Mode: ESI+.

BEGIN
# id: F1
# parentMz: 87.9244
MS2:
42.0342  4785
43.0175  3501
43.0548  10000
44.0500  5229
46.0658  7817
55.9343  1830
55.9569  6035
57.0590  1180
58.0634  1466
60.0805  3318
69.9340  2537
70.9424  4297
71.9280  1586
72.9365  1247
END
Unknown.

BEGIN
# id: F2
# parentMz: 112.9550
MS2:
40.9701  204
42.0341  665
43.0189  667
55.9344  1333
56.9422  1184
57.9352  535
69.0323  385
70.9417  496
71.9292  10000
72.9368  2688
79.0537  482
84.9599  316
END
Reads as inorganic or metal-containing ion. Estimated probability 0.80.

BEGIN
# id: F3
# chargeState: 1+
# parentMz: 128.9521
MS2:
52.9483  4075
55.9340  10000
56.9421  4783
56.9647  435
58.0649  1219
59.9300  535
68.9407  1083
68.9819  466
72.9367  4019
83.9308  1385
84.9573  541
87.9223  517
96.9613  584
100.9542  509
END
Reads as inorganic or metal-containing ion. Estimated probability 0.80.

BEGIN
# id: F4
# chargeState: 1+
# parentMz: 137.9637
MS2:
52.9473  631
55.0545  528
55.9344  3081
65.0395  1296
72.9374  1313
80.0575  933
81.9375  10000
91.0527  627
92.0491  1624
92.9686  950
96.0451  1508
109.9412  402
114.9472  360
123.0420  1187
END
Reads as inorganic or metal-containing ion. Estimated probability 0.80.

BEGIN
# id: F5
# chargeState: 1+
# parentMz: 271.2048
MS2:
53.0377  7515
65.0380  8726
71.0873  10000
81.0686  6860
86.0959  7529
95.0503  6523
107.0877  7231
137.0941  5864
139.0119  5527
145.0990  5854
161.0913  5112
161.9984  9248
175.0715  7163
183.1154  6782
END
Small ions: 65.0380 C5H5+.

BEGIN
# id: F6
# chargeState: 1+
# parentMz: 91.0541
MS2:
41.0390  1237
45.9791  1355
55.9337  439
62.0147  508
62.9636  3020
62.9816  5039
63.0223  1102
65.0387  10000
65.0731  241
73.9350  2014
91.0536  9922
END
Tentative composition C7H7+. The call may need more than this one scan. Estimated probability 0.83.
Peaks:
- 41.0390 = C3H5+
- 63.0223 = C5H3+
- 65.0387 = C5H5+
- 91.0536 = precursor

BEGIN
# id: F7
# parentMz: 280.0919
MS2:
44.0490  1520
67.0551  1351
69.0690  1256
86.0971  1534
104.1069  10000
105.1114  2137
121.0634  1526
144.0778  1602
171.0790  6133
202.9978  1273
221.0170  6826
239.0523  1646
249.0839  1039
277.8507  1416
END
[M+Na]+ of C8H20NO6P; best candidate, uncertain: Glycero-3-phosphocholine, C[N+](C)(C)CCOP(=O)([O-])OCC(O)CO.

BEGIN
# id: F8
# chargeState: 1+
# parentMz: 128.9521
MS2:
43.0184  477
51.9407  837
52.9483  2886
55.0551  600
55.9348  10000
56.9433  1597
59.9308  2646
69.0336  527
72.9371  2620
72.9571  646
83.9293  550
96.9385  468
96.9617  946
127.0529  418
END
Reads as inorganic or metal-containing ion. Estimated probability 0.80.

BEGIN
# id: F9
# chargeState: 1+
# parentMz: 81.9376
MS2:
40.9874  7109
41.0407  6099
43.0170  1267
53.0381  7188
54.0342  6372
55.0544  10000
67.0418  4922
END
Not annotated.

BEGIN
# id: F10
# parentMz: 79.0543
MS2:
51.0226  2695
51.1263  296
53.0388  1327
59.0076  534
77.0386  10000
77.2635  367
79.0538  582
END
Tentative composition C6H7+.

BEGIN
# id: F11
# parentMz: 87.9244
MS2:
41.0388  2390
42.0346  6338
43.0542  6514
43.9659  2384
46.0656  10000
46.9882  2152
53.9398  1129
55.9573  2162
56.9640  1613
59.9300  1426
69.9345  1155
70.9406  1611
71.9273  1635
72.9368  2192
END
Losses from the precursor: CO to 59.9300.

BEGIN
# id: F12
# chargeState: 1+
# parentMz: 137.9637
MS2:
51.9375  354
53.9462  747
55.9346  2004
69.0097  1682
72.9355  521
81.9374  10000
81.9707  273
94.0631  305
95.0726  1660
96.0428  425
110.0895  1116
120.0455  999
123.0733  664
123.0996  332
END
Reads as inorganic or metal-containing ion. Estimated probability 0.80.

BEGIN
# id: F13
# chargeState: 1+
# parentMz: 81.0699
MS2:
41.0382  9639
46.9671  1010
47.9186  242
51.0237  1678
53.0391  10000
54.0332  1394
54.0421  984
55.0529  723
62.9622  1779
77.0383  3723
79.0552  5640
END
The ion at 41.0382 would be the monomer if this is a proton-bound dimer. Losses from the precursor: C2H4 to 53.0391. Small ions: 41.0382 C3H5+.

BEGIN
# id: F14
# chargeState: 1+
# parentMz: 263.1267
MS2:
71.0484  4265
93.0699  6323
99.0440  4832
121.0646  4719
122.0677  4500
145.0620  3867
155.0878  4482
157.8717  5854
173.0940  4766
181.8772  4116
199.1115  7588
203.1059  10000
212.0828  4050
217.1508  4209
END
Ion formula C15H19O4+; adduct and structure open. Much of the strong signal is not assigned to this ion.

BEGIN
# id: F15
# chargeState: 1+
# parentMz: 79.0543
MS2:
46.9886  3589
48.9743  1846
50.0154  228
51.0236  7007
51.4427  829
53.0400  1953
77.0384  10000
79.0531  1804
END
Tentative composition C6H7+.

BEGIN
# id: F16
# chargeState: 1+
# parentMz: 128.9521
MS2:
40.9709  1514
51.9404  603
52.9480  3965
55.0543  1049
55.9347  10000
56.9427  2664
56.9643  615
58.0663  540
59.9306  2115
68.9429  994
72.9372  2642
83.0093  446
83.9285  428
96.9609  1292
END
Reads as inorganic or metal-containing ion. Estimated probability 0.80.

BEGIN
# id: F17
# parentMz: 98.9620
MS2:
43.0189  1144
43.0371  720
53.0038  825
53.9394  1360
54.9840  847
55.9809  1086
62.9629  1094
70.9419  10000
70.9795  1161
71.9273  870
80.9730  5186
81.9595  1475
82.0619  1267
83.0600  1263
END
Reads as inorganic or metal-containing ion. Estimated probability 0.80.

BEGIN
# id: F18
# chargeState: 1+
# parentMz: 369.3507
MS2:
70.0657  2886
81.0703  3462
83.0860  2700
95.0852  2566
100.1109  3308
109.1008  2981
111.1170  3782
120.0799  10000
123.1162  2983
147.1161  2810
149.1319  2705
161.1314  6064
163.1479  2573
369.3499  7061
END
Small ions: 163.1479 C12H19+, 149.1319 C11H17+, 147.1161 C11H15+, 123.1162 C9H15+, 120.0799 C8H10N+, 111.1170 C8H15+, 109.1008 C8H13+, 95.0852 C7H11+, 81.0703 C6H9+. Possible markers: 120.0799 (phenylalanine immonium).

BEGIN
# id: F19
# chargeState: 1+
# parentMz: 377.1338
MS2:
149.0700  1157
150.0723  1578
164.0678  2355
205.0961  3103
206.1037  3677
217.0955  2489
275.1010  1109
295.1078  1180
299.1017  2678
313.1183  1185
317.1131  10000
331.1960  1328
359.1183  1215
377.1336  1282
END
Tentative composition C18H21N2O7+. Estimated probability 0.59.
Peaks:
- 149.0700 = C8H9N2O+
- 205.0961 = C11H13N2O2+
- 206.1037 = C11H14N2O2+•
- 275.1010 = C14H15N2O4+
- 295.1078 = C17H15N2O3+
- 299.1017 = C16H15N2O4+
- 313.1183 = C17H17N2O4+
- 317.1131 = C16H17N2O5+
- 377.1336 = precursor
Chance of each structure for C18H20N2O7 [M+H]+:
- CCC1(c2ccccc2)C(=O)N(COC(C)=O)C(=O)N(COC(C)=O)C1=O (19%)
- none of these (81%)

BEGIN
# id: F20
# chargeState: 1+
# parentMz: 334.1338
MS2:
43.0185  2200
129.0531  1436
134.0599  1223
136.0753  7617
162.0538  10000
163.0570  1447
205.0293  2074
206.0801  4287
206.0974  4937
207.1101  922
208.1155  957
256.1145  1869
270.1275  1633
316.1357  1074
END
No annotation.

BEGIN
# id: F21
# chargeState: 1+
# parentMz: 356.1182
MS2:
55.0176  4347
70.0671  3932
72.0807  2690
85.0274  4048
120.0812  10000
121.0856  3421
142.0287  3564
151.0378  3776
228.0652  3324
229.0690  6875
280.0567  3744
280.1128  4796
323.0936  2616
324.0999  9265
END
Small ions: 120.0812 C8H10N+, 72.0807 C4H10N+, 55.0176 C3H3O+. Possible markers: 120.0812 (phenylalanine immonium).

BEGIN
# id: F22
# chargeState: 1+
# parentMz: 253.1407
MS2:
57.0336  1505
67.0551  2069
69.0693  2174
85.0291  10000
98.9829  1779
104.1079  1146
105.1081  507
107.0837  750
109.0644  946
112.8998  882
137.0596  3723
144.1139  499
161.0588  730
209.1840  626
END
Tentative composition C12H22NaO4+. This scan alone may not settle the call. Estimated probability 0.72.
Peaks:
- 57.0336 = C3H5O+
- 69.0693 = C5H9+
- 85.0291 = C4H5O2+
- 109.0644 = C7H9O+
- 137.0596 = C8H9O2+

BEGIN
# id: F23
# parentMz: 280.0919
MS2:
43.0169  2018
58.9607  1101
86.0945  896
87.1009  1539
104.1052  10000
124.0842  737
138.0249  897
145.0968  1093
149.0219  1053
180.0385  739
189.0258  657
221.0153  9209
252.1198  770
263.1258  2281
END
Ion formula C8H20NNaO6P+; adduct and structure open. Much of the strong signal is not assigned to this ion.

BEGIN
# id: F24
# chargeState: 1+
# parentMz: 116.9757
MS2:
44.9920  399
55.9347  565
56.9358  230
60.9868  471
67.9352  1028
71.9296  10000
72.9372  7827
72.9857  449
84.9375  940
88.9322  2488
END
Reads as inorganic or metal-containing ion. Estimated probability 0.80.

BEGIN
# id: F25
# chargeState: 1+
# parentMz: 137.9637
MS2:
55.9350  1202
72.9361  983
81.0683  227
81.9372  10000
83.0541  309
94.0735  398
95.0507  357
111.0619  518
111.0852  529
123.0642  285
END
Reads as inorganic or metal-containing ion. Estimated probability 0.80.

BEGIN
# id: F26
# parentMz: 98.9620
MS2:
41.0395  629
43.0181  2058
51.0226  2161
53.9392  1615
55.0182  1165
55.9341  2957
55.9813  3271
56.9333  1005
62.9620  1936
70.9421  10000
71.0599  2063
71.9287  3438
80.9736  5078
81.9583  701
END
Reads as inorganic or metal-containing ion. Estimated probability 0.80.

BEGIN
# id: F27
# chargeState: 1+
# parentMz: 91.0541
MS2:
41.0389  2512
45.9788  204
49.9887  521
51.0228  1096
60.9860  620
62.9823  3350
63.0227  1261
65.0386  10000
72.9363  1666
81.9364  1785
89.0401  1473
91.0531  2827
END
Tentative composition C7H7+. The call may need more than this one scan. Estimated probability 0.83.
Peaks:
- 41.0389 = C3H5+
- 51.0228 = C4H3+
- 63.0227 = C5H3+
- 65.0386 = C5H5+
- 91.0531 = precursor

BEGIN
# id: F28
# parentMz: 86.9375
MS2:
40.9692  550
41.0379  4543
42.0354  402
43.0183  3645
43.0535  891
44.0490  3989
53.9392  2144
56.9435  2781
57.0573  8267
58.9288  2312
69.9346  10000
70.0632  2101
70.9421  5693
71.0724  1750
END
No annotation.

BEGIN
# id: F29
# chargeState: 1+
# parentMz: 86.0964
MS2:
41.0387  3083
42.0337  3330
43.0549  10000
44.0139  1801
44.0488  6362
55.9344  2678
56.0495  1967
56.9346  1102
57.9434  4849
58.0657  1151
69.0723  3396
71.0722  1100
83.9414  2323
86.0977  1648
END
C5H12N+; most likely C5H11N as [M+H]+. No structure assigned. This scan alone may not settle the call. Estimated probability 0.92.
Peaks:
- 41.0387 = C3H5+
- 42.0337 = C2H4N+
- 43.0549 = C3H7+
- 44.0488 = C2H6N+
- 56.0495 = C3H6N+
- 58.0657 = C3H8N+

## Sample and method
Source: Homo sapiens
MS platform: 6545 Q-TOF LC/MS
Study: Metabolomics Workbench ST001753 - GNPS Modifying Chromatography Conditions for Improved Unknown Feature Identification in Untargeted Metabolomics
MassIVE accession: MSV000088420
